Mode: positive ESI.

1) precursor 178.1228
55.935 [333]
56.965 [343]
58.066 [1870] [C3H8N+]
73.029 [910]
91.054 [886] [C7H7+ (C4H9NO lost)]
119.049 [4111] [C8H7O+ (C3H9N lost)]
120.053 [399]
128.951 [1001]
131.002 [497]
135.946 [435]
146.961 [720]
149.012 [1755]
167.023 [490]
178.123 [10000] [C11H16NO+ precursor]
Result: [M]+ of C11H16NO; a weak lead is trimethyl(phenacyl)azanium, C[N+](C)(C)CC(=O)c1ccccc1 or something close to it. Retention 8.7 min.
Candidates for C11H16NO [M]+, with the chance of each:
trimethyl(phenacyl)azanium, C[N+](C)(C)CC(=O)c1ccccc1: 0.44
none of these: 0.56

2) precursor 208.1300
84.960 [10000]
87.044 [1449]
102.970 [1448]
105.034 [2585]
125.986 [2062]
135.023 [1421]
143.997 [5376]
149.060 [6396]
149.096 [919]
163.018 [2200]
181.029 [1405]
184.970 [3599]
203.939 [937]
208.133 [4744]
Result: By mass alone: 87.044 C4H7O2+. Retention 8.7 min.

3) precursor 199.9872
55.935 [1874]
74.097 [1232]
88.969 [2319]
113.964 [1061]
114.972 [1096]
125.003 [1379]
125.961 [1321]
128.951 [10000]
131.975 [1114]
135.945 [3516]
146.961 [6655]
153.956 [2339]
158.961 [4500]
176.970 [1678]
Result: Reads as inorganic or metal-containing ion. Retention 8.8 min.

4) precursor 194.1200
58.066 [1343] [C3H8N+]
87.044 [734] [C4H7O2+]
89.060 [10000]
131.002 [860]
133.086 [2356]
135.044 [4036] [C8H7O2+ (C3H9N lost)]
138.066 [743]
148.990 [1064]
149.012 [2627]
164.985 [4131]
167.023 [739]
170.973 [613]
177.007 [1243]
194.118 [9321] [C11H16NO2+ precursor]
Result: C11H16NO2+; most likely C11H15NO2 as [M+H]+. No structure assigned. Retention 8.8 min.

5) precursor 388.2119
68.937 [271]
74.097 [4031] [C4H12N+]
89.060 [10000]
91.009 [291]
105.034 [639] [C7H5O+]
107.917 [273]
133.086 [4998]
163.076 [3970] [C10H11O2+]
177.112 [1506]
195.929 [284]
340.820 [377]
371.231 [2236]
372.235 [365]
Result: Tentative composition C22H30NO5+. Retention 8.8 min.

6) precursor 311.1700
65.046 [381]
71.086 [522] [C5H11+]
73.029 [8501] [C3H5O2+]
87.044 [682] [C4H7O2+]
89.060 [10000] [C4H9O2+]
133.086 [5366] [C6H13O3+]
150.985 [458]
175.075 [438]
216.082 [588]
239.148 [1375] [C10H23O6+ (C3H4O2 lost)]
244.096 [843]
283.173 [635]
Result: [M+H]+ of C13H26O8; a weak lead is O=COCCOCCOCCOCCOCCOCCO or something close to it. Class: Carboxylic acids and derivatives. Retention 8.8 min.
Candidates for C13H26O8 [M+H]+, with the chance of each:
O=COCCOCCOCCOCCOCCOCCO: 0.50
O=C(O)CCOCCOCCOCCOCCOCCO: 0.03
none of these: 0.47

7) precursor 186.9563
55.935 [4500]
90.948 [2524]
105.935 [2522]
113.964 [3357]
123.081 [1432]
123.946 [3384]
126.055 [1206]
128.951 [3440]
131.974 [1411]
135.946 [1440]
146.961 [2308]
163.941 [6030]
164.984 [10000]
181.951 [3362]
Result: Reads as inorganic or metal-containing ion. Retention 8.7 min.

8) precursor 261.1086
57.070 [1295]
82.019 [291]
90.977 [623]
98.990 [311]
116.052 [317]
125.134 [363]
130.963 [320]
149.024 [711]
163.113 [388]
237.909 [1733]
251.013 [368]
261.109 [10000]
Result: Reads as inorganic or metal-containing ion. This scan alone may not settle the call. Retention 8.7 min.

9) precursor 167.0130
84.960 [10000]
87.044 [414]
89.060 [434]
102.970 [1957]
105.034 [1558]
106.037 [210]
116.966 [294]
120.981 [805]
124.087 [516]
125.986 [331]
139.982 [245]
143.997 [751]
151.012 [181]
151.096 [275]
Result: Reads as inorganic or metal-containing ion. Retention 8.8 min.

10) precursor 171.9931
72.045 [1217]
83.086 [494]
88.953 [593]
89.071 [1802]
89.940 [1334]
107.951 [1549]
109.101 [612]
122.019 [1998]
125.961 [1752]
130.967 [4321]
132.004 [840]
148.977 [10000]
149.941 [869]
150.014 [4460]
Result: Reads as inorganic or metal-containing ion. This scan alone may not settle the call. Retention 8.7 min.

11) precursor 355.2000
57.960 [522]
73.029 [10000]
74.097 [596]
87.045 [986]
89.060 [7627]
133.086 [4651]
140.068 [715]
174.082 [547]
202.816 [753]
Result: By mass alone: 89.060 C4H9O2+, 87.045 C4H7O2+, 74.097 C4H12N+, 73.029 C3H5O2+. Commonly read as 89.060 (polyethylene glycol unit), though other structures fit. Retention 8.9 min.

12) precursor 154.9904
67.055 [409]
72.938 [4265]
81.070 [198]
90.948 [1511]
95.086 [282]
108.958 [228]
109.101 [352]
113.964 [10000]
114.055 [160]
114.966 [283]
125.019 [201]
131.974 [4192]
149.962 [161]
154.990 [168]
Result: Reads as inorganic or metal-containing ion. Retention 8.9 min.

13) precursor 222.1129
58.066 [4624] [C3H8N+]
59.073 [526]
73.029 [4932] [C3H5O2+]
89.060 [2903]
90.977 [1488]
91.054 [1117] [C7H7+]
105.034 [612] [C7H5O+]
119.049 [4172] [C8H7O+]
133.086 [925]
135.045 [1078] [C8H7O2+ (C4H9NO lost)]
149.023 [606] [C8H5O3+ (C4H11N lost)]
163.039 [1804] [C9H7O3+ (C3H9N lost)]
178.123 [4314] [C11H16NO+ (CO2 lost)]
222.113 [10000] [C12H16NO3+ precursor]
Result: Tentative composition C12H16NO3+. Retention 8.8 min.

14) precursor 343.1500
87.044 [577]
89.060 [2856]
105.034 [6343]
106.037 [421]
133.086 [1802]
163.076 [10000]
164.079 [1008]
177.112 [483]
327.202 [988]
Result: By mass alone: 89.060 C4H9O2+, 87.044 C4H7O2+. Commonly read as 89.060 (polyethylene glycol unit), though other structures fit. Formula candidates: C15H23N2O7+ 0.43. Retention 8.8 min.

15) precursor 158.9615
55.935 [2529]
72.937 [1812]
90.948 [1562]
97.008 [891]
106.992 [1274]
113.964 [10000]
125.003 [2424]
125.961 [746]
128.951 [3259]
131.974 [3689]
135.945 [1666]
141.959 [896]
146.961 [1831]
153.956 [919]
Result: Reads as inorganic or metal-containing ion. Retention 8.8 min.

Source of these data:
Organism: Homo sapiens
Instrument: Q Exactive
This injection: material: feces; extract: ethanol-water (9:1); method: C18 reverse phase, positive ESI, Q Exactive; time: day 6
